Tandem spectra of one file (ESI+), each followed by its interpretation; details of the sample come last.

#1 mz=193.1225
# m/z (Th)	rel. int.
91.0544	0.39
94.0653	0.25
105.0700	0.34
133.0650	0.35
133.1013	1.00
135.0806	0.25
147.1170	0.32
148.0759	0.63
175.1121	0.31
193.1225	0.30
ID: [M+H-H2O]+ of C12H18O3; a weak lead is Jasmonic acid, CCC=CCC1C(=O)CCC1CC(=O)O or something close to it. Confidence 0.52. Retention time: 2.6 min.
Peaks: 91.0544 C7H7+; 105.0700 C8H9+; 133.0650 C9H9O+; 133.1013 C10H13+; 135.0806 C9H11O+; 147.1170 C11H15+; 175.1121 C12H15O+; 193.1225 C12H17O2+ precursor
Chance of each structure for C12H18O3 [M+H-H2O]+: Jasmonic acid, CCC=CCC1C(=O)CCC1CC(=O)O (0.20); other (0.80)

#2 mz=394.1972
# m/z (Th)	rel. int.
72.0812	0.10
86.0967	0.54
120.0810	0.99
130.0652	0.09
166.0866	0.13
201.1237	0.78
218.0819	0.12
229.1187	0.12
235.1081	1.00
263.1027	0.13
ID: [M+H]+ of C19H27N3O6; a weak lead is Leu-Phe-Asp, CC(C)CC(N)C(=O)NC(Cc1ccccc1)C(=O)NC(CC(=O)O)C(=O)O or something close to it. Confidence 0.52. Retention time: 2.6 min.
Peaks: 72.0812 C4H10N+; 86.0967 C5H12N+; 120.0810 C8H10N+; 130.0652 C9H8N+; 166.0866 C9H12NO2+; 201.1237 C9H17N2O3+; 218.0819 C12H12NO3+; 229.1187 C10H17N2O4+; 235.1081 C12H15N2O3+; 263.1027 C13H15N2O4+

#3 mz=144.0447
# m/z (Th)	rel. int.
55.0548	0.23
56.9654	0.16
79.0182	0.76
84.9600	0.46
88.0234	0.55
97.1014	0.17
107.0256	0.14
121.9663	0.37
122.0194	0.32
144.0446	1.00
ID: Best ion formula, uncertain: C9H6NO+. Much of the strong signal is not assigned to this ion. Retention time: 2.2 min.

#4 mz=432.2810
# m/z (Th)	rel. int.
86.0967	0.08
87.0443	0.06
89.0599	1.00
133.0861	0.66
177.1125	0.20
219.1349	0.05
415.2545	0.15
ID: [M+NH4]+ of C18H38O10, probably Nonaethylene glycol, OCCOCCOCCOCCOCCOCCOCCOCCOCCO. Confidence 0.79. Retention time: 2.1 min.
Peaks: 87.0443 C4H7O2+; 89.0599 C4H9O2+ (piece *CCOCCO); 133.0861 C6H13O3+ (piece *CCOCCOCCO); 177.1125 C8H17O4+ (piece *CCOCCOCCOCCO); 415.2545 C18H39O10+
Chance of each structure for C18H38O10 [M+NH4]+: Nonaethylene glycol, OCCOCCOCCOCCOCCOCCOCCOCCOCCO (0.79); other (0.21)

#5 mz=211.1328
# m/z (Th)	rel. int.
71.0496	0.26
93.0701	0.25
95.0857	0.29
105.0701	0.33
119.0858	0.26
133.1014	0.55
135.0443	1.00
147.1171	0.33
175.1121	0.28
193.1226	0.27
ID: C12H19O3+; most likely C12H18O3 as [M+H]+. No structure assigned. Confidence 0.80. Retention time: 2.5 min.
Peaks: 71.0496 C4H7O+; 93.0701 C7H9+; 95.0857 C7H11+; 105.0701 C8H9+; 119.0858 C9H11+; 133.1014 C10H13+; 147.1171 C11H15+; 175.1121 C12H15O+; 193.1226 C12H17O2+
Chance of each structure for C12H18O3 [M+H]+: Jasmonic acid, CCC=CCC1C(=O)CCC1CC(=O)O (0.10); other (0.90)

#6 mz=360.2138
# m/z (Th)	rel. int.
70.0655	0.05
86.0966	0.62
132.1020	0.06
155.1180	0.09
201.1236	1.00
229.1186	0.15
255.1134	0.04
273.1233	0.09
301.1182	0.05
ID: [M+H]+ of C16H29N3O6; a weak lead is Asp-Ile-Ile, CCC(C)C(NC(=O)C(NC(=O)C(N)CC(=O)O)C(C)CC)C(=O)O or something close to it. Confidence 0.51. Retention time: 2.3 min.
Peaks: 70.0655 C4H8N+; 86.0966 C5H12N+; 132.1020 C6H14NO2+; 155.1180 C8H15N2O+; 201.1236 C9H17N2O3+; 229.1186 C10H17N2O4+

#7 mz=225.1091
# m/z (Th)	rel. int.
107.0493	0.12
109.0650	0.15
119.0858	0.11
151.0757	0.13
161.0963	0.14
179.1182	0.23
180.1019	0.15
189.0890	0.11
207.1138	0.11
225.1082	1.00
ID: Precursor loses 2 H2O to 189.0890. No confident formula. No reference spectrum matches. Retention time: 2.1 min.

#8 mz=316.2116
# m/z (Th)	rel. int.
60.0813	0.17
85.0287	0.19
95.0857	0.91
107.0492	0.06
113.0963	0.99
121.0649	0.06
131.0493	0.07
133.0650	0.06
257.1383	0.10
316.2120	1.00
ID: C16H30NO5+; most likely C16H29NO5 as [M+H]+. No structure assigned. Confidence 0.88. Retention time: 2.6 min.
Peaks: 60.0813 C3H10N+; 85.0287 C4H5O2+; 95.0857 C7H11+; 107.0492 C7H7O+; 113.0963 C7H13O+; 121.0649 C8H9O+; 131.0493 C9H7O+; 133.0650 C9H9O+; 257.1383 C13H21O5+; 316.2120 C16H30NO5+ precursor

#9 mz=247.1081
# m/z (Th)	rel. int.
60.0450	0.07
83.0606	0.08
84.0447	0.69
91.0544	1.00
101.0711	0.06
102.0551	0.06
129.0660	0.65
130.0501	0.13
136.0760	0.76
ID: [M+H-H2O]+ of C13H16N2O4, probably Phenylacetylglutamine, NC(=O)CCC(NC(=O)Cc1ccccc1)C(=O)O. Class: Carboxylic acids and derivatives. Confidence 0.88. Retention time: 2.1 min.
Peaks: 60.0450 C2H6NO+; 83.0606 C4H7N2+; 84.0447 C4H6NO+; 91.0544 C7H7+ benzyl/tropylium; 101.0711 C4H9N2O+; 102.0551 C4H8NO2+; 129.0660 C5H9N2O2+; 130.0501 C5H8NO3+ (piece *C(CCC(N)=O)C(=O)O); 136.0760 C8H10NO+ (piece *NC(=O)Cc1ccccc1)
Chance of each structure: Phenylacetylglutamine, NC(=O)CCC(NC(=O)Cc1ccccc1)C(=O)O as [M+H-H2O]+ (0.88); Antineoplaston A10, O=C1CCC(NC(=O)Cc2ccccc2)C(=O)N1 as [M+H]+ (0.07); other (0.05)

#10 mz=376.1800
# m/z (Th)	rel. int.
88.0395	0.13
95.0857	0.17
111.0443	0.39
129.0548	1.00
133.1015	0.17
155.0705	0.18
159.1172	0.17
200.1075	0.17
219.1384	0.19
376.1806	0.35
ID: Best ion formula, uncertain: C17H30NO6S+. Confidence 0.71. Retention time: 2.4 min.
Peaks: 88.0395 C3H6NO2+; 95.0857 C7H11+; 111.0443 C6H7O2+; 129.0548 C6H9O3+; 133.1015 C10H13+; 155.0705 C8H11O3+; 159.1172 C12H15+; 200.1075 C13H14NO+; 219.1384 C14H19O2+; 376.1806 C17H30NO6S+ precursor

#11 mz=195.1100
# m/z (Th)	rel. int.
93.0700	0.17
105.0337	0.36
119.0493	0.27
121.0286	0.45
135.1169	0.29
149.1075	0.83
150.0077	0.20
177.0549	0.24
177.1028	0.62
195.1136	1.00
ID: C10H15N2O2+; most likely C10H14N2O2 as [M+H]+. No structure assigned. Confidence 0.86. Retention time: 2.2 min.
Peaks: 93.0700 C7H9+; 105.0337 C7H5O+; 119.0493 C8H7O+; 121.0286 C7H5O2+; 149.1075 C9H13N2+; 177.1028 C10H13N2O+; 195.1136 C10H15N2O2+ precursor

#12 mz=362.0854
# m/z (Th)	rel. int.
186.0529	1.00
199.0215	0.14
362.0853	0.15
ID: C15H17NNaO8+; most likely C15H17NO8 as [M+Na]+. No structure assigned. Confidence 0.77. Retention time: 2.1 min.
Peaks: 186.0529 C9H9NNaO2+; 199.0215 C6H8NaO6+; 362.0853 C15H17NNaO8+ precursor
Chance of each structure for C15H17NO8 [M+Na]+: 6-Hydroxy-5-methoxyindole glucuronide, COc1cc2cc[nH]c2cc1OC1OC(C(=O)O)C(O)C(O)C1O (0.07); 5-Hydroxy-6-methoxyindole glucuronide, COc1cc2[nH]ccc2cc1OC1OC(C(=O)O)C(O)C(O)C1O (0.03); other (0.90)

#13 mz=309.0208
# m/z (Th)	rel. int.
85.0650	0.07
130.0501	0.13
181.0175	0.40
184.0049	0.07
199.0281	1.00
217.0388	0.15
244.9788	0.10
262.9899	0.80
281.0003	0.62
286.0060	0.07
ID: Probably not a sample metabolite as such: calcium adduct ion, CaC11H13N2O4S+. Confidence 0.67. Retention time: 2.0 min.

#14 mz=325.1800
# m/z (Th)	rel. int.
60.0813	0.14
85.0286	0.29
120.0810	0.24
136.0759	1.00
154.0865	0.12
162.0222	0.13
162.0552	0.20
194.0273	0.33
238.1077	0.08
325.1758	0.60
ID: By mass alone: 120.0810 C8H10N+, 85.0286 C4H5O2+, 60.0813 C3H10N+. No confident formula. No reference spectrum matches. Retention time: 2.0 min.

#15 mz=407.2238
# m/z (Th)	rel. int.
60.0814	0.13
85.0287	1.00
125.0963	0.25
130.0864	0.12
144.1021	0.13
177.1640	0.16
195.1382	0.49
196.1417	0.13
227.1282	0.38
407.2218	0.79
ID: By mass alone: 85.0287 C4H5O2+, 60.0814 C3H10N+. No confident formula. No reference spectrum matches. Retention time: 2.1 min.

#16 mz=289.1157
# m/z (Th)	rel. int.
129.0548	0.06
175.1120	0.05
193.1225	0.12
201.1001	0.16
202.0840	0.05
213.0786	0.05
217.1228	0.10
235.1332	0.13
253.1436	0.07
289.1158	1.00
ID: Best ion formula, uncertain: C13H18N2NaO4+. This ion alone may not settle the call. Confidence 0.81. Retention time: 2.5 min.
Peaks: 129.0548 C6H9O3+; 175.1120 C12H15O+; 193.1225 C12H17O2+; 201.1001 C10H14N2NaO+; 202.0840 C10H13NNaO2+; 213.0786 C13H11NO2+•; 289.1158 C13H18N2NaO4+ precursor

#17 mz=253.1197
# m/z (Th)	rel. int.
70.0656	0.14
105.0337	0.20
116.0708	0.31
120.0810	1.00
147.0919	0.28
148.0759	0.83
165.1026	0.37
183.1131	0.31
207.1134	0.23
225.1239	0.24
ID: C12H17N2O4+; most likely C12H16N2O4 as [M+H]+. No structure assigned. Confidence 0.72. Retention time: 2.2 min.
Peaks: 70.0656 C4H8N+; 105.0337 C7H5O+; 116.0708 C5H10NO2+; 120.0810 C8H10N+; 147.0919 C9H11N2+; 148.0759 C9H10NO+; 165.1026 C9H13N2O+; 183.1131 C9H15N2O2+; 207.1134 C11H15N2O2+; 225.1239 C11H17N2O3+
Chance of each structure for C12H16N2O4 [M+H]+: CC(=O)NC(CCCn1cccc1C=O)C(=O)O (in silico) (0.17); other (0.83)

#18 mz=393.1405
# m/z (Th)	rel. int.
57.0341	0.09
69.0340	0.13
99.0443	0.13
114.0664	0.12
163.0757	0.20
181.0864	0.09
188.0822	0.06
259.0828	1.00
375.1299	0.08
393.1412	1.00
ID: C17H21N4O7+; most likely C17H20N4O7 as [M+H]+. No structure assigned. Confidence 0.78. Retention time: 2.3 min.
Peaks: 57.0341 C3H5O+; 69.0340 C4H5O+; 99.0443 C5H7O2+; 114.0664 C4H8N3O+; 163.0757 C10H11O2+; 181.0864 C10H13O3+; 188.0822 C10H10N3O+; 375.1299 C17H19N4O6+; 393.1412 C17H21N4O7+ precursor
Chance of each structure for C17H20N4O7 [M+H]+: Cc1cc2nc3c(=O)[nH]c(=O)nc-3n(CC(O)C(O)C(O)CO)c2cc1CO (0.06); Riboflavol, Cc1cc2nc3c(=O)n(O)c(=O)nc-3n(CC(O)C(O)C(O)CO)c2cc1C (0.05); Cc1cc2c(nc3c(=O)[nH]c(=O)nc-3n2CC(O)C(O)C(O)CO)c(O)c1C (in silico) (0.03); other (0.86)

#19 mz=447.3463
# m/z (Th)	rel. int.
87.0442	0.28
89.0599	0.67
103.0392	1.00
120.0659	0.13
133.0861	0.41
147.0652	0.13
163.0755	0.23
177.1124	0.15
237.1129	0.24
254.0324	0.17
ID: Best ion formula, uncertain: C28H47O4+. Confidence 0.53. Retention time: 2.0 min.
Peaks: 87.0442 C4H7O2+; 103.0392 C4H7O3+; 147.0652 C6H11O4+; 163.0755 C10H11O2+; 237.1129 C13H17O4+

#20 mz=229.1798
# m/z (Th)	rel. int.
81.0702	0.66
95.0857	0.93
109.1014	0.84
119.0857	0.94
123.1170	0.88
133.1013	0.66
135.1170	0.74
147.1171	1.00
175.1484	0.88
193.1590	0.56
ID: Precursor loses 2 H2O to 193.1590, 3 H2O to 175.1484. By mass alone: 123.1170 C9H15+, 109.1014 C8H13+, 95.0857 C7H11+, 81.0702 C6H9+. No confident formula. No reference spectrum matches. Retention time: 2.4 min.

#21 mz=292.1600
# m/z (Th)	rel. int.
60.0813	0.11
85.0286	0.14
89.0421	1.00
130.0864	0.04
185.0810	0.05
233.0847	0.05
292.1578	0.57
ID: By mass alone: 85.0286 C4H5O2+, 60.0813 C3H10N+. No confident formula. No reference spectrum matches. Retention time: 2.0 min.

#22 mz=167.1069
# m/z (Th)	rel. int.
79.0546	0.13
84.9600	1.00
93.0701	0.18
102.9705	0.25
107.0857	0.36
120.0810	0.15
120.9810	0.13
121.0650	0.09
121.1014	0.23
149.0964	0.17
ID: Precursor loses H2O to 149.0964, CH2O2 to 121.1014, C2H4O2 to 107.0857. By mass alone: 149.0964 C10H13O+, 121.1014 C9H13+, 120.0810 C8H10N+, 107.0857 C8H11+, 93.0701 C7H9+, 79.0546 C6H7+. No confident formula. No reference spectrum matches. Retention time: 2.3 min.

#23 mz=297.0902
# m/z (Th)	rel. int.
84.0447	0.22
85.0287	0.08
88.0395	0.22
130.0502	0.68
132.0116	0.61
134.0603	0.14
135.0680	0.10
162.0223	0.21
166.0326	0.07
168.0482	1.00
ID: Precursor loses C5H7NO3 to 168.0482. Tentative formulas, best first: C13H17N2O4S+, score 0.57. Top candidate: [M+H]+ of C13H16N2O4S. If C13H17N2O4S+: main product ions: 168.0482 C8H10NOS+, 166.0326 C8H8NOS+, 162.0223 C5H8NO3S+, 134.0603 C8H8NO+, 132.0116 C4H6NO2S+, 130.0502 C5H8NO3+, 88.0395 C3H6NO2+, 85.0287 C4H5O2+, 84.0447 C4H6NO+. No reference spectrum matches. Retention time: 2.5 min.

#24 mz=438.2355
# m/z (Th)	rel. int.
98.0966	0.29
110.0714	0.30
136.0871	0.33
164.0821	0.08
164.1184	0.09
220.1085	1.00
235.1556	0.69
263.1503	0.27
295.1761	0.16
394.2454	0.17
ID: Precursor loses CO2 to 394.2454, C8H13NO5 to 235.1556. By mass alone: 98.0966 C6H12N+. No confident formula. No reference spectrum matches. Retention time: 2.2 min.

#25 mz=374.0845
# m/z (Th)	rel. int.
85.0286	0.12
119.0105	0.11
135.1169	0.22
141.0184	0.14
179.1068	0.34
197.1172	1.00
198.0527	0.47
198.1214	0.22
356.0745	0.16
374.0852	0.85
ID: Best ion formula, uncertain: C16H17NNaO8+. This ion alone may not settle the call. Confidence 0.58. Retention time: 2.1 min.
Peaks: 85.0286 C4H5O2+; 119.0105 C5H4NaO2+; 135.1169 C10H15+; 141.0184 C6H5O4+; 179.1068 C11H15O2+; 198.0527 C10H9NNaO2+; 356.0745 C16H15NNaO7+; 374.0852 C16H17NNaO8+ precursor

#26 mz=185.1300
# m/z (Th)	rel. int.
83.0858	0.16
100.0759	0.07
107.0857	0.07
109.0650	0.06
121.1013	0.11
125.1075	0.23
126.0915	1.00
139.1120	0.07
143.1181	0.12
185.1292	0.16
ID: C9H17N2O2+; most likely C9H16N2O2 as [M+H]+. No structure assigned. Confidence 0.81. Retention time: 2.2 min.
Peaks: 83.0858 C6H11+; 100.0759 C5H10NO+; 107.0857 C8H11+; 109.0650 C7H9O+; 125.1075 C7H13N2+; 126.0915 C7H12NO+; 143.1181 C7H15N2O+; 185.1292 C9H17N2O2+ precursor
Chance of each structure for C9H16N2O2 [M+H]+: N-[3-(2-oxopyrrolidin-1-yl)propyl]acetamide, CC(=O)NCCCN1CCCC1=O (0.35); other (0.65)

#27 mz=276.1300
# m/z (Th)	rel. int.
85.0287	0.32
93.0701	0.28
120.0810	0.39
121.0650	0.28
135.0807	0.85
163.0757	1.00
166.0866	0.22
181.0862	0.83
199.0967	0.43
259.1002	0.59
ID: No confident formula. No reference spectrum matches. Retention time: 2.1 min.

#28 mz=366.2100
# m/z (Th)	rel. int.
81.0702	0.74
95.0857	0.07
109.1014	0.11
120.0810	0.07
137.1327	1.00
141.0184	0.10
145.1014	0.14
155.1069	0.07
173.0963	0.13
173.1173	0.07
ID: Best ion formula, uncertain: C16H32NO8+. This scan alone may not settle the call. Confidence 0.54. Retention time: 2.2 min.
Peaks: 81.0702 C6H9+; 95.0857 C7H11+; 109.1014 C8H13+; 137.1327 C10H17+; 141.0184 C6H5O4+; 145.1014 C11H13+; 155.1069 C9H15O2+; 173.0963 C12H13O+; 173.1173 C9H17O3+

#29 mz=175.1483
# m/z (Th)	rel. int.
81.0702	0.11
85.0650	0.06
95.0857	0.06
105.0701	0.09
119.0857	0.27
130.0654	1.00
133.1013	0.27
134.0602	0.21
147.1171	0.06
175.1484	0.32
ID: Composition C13H19+; not identified further. Much of the strong signal is not assigned to this ion. Retention time: 2.4 min.

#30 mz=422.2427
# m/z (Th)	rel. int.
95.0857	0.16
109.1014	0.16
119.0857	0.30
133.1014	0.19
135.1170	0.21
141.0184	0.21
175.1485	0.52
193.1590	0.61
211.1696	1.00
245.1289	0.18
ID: By mass alone: 135.1170 C10H15+, 133.1014 C10H13+, 119.0857 C9H11+, 109.1014 C8H13+, 95.0857 C7H11+. No confident formula. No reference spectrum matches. Retention time: 2.4 min.

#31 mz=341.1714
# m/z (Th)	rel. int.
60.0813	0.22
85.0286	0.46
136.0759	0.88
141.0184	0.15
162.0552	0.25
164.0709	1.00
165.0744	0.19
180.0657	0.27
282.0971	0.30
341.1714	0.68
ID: Best ion formula, uncertain: C16H25N2O6+. Confidence 0.66. Retention time: 2.1 min.
Peaks: 60.0813 C3H10N+; 85.0286 C4H5O2+; 136.0759 C8H10NO+; 141.0184 C6H5O4+; 162.0552 C9H8NO2+; 164.0709 C9H10NO2+; 180.0657 C9H10NO3+; 282.0971 C13H16NO6+; 341.1714 C16H25N2O6+ precursor

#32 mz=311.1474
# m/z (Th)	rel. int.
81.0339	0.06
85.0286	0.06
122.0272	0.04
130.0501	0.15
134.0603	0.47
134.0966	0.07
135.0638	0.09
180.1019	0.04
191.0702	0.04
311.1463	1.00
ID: Best ion formula, uncertain: C14H24NaO6+. This scan alone may not settle the call. Retention time: 2.4 min.

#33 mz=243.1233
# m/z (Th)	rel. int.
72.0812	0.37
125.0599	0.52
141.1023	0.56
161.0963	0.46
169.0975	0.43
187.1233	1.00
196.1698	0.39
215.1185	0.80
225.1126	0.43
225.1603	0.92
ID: Precursor loses H2O to 225.1126. By mass alone: 72.0812 C4H10N+. No confident formula. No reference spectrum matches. Retention time: 2.2 min.

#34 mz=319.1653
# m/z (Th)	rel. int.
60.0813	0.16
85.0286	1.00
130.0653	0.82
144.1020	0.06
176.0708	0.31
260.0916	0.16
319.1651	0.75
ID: [M+H]+ of C17H22N2O4; best candidate, uncertain: C[N+](C)(C)CC(CC(=O)[O-])OC(=O)Cc1c[nH]c2ccccc12. Confidence 0.63. Retention time: 2.3 min.
Peaks: 60.0813 C3H10N+; 85.0286 C4H5O2+; 130.0653 C9H8N+; 144.1020 C7H14NO2+; 176.0708 C10H10NO2+; 260.0916 C14H14NO4+; 319.1651 C17H23N2O4+ precursor
Chance of each structure for C17H22N2O4 [M+H]+: C[N+](C)(C)CC(CC(=O)[O-])OC(=O)Cc1c[nH]c2ccccc12 (0.63); other (0.37)

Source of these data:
Organism: Homo sapiens
Instrument: Q Exactive
Clinical group: healthy
Extract: methanol
Method: C18 positive ESI, Q Exactive
Material: urine
Title: Amerindians UrbanizationGradient
